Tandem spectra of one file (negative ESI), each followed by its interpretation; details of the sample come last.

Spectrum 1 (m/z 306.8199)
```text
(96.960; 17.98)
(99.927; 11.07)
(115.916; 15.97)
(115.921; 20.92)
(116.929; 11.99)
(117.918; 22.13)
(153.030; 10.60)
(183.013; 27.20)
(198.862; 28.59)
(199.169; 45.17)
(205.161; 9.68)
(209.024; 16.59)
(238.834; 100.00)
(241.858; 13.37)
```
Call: Likely multiply charged ion. Another ion of the same compound would help confirm this. (p = 0.90) The spectrum may be mixed. Observed at 9.7 min. CE 15.

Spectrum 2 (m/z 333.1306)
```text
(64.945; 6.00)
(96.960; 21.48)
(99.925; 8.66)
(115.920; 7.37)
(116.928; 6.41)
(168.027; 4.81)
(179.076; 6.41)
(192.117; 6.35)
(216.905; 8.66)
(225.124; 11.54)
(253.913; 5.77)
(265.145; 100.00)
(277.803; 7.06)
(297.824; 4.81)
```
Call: The ion is C16H26ClO3S-. Another ion of the same compound would help confirm this. Much of the strong signal is not assigned to this ion. The spectrum may be mixed. Observed at 10.4 min. CE 15.

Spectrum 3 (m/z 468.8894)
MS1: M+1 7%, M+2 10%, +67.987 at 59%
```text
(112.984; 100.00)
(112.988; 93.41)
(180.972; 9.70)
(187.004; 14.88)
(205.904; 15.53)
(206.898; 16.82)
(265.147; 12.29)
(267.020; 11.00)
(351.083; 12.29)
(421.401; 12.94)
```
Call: Likely inorganic or metal-containing ion. This scan alone may not settle the call. (p = 0.78). Observed at 11.2 min. CE 15.

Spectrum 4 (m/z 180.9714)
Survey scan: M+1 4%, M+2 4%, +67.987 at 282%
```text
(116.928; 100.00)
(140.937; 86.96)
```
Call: Likely metal adduct ion. (p = 0.51). Observed at 11.5 min. CE 15.

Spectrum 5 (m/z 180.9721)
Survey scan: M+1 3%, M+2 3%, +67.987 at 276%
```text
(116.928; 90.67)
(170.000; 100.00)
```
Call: Likely inorganic or metal-containing ion. This scan alone may not settle the call. (p = 0.78). Observed at 12.6 min. CE 15.

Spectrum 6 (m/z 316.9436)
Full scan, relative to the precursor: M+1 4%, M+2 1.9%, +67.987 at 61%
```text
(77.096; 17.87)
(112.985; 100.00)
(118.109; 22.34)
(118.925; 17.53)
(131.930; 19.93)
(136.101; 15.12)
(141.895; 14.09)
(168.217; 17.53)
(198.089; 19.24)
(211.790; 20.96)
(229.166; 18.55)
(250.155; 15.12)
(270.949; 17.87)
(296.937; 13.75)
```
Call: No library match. No formula scored well. Mass differences fit HF to 296.937. Observed at 13.4 min. CE 15.

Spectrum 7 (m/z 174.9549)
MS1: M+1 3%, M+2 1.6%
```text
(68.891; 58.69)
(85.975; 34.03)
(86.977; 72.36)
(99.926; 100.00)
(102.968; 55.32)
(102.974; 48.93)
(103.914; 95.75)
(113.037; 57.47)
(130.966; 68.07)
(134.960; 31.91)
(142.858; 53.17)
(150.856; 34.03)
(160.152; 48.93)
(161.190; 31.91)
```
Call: Likely inorganic or metal-containing ion. This scan alone may not settle the call. (p = 0.78). Observed at 13.5 min. CE 15.

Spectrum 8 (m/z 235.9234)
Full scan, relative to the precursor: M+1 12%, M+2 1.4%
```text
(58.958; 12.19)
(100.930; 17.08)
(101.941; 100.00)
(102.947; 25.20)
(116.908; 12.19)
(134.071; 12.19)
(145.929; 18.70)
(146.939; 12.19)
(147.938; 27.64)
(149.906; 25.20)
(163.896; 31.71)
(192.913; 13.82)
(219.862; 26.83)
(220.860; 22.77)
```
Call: Likely inorganic or metal-containing ion. This scan alone may not settle the call. (p = 0.78). Observed at 14.6 min. CE 15.

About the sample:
Acquired on: Waters SYNAPT G2-S
